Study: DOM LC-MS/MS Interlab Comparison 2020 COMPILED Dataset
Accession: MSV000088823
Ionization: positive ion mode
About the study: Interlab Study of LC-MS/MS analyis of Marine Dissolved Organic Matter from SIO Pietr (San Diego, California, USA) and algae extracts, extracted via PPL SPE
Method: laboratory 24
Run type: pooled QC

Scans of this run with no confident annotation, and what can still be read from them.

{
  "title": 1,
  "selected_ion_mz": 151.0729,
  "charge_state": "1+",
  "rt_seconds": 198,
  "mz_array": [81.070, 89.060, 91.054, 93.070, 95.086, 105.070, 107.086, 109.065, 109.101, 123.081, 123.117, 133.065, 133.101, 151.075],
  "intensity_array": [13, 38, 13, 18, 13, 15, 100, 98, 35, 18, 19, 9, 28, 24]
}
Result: Ion C9H11O2+, likely [M+H]+ of C9H10O2; structure open.
Annotated peaks: 151.075 = C9H11O2+ (precursor) | 133.065 = C9H9O+ (H2O lost) | 123.081 = C8H11O+ (CO lost) | 109.065 = C7H9O+ (C2H2O lost) | 107.086 = C8H11+ (CO2 lost) | 105.070 = C8H9+ (CH2O2 lost) | 95.086 = C7H11+ (C2O2 lost) | 93.070 = C7H9+ (C2H2O2 lost) | 91.054 = C7H7+ (C2H4O2 lost) | 81.070 = C6H9+ (C3H2O2 lost)

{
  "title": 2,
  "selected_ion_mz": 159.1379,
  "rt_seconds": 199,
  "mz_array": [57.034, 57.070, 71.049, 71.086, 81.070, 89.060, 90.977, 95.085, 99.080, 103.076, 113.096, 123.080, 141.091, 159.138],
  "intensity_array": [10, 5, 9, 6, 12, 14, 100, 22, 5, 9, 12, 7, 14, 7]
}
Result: Ion C9H19O2+, likely [M+H]+ of C9H18O2; structure open.

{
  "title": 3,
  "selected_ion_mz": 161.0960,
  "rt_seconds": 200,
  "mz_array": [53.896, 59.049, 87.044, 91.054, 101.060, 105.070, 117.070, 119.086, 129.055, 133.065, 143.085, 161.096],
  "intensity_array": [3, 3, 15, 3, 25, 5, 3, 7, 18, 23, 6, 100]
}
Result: Composition C11H13O+; not identified further.

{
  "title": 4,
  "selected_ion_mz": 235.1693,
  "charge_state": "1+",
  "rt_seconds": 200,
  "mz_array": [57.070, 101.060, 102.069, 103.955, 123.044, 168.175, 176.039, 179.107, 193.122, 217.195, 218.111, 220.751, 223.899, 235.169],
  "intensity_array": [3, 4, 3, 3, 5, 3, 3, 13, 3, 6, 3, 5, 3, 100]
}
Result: Ion C15H23O2+, likely [M+H]+ of C15H22O2; structure open.

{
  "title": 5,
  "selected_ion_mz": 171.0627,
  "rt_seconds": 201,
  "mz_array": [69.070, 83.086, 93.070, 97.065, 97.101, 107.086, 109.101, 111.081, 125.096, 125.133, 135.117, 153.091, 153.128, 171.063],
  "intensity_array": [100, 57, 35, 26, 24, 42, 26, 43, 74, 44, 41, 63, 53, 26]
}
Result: Ion C6H12NaO4+, likely [M+Na]+ of C6H12O4; structure open.

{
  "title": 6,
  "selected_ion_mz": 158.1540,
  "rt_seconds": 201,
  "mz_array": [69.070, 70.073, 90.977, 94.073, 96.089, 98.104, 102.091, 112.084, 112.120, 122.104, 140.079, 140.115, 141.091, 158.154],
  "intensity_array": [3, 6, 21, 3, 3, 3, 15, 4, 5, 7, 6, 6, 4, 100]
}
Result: Ion formula probably C9H20NO+.

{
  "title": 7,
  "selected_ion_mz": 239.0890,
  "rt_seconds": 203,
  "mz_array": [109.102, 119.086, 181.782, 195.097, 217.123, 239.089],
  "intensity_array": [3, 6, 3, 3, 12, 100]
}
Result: Ion formula probably C10H16NaO5+. This ion alone may not settle the call.

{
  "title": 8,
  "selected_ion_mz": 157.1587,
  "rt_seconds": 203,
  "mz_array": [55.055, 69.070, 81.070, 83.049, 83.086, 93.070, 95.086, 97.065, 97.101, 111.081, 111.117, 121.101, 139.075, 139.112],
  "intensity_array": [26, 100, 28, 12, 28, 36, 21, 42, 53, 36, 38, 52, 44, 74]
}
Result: Ion C10H21O+, likely [M+H]+ of C10H20O; structure open.
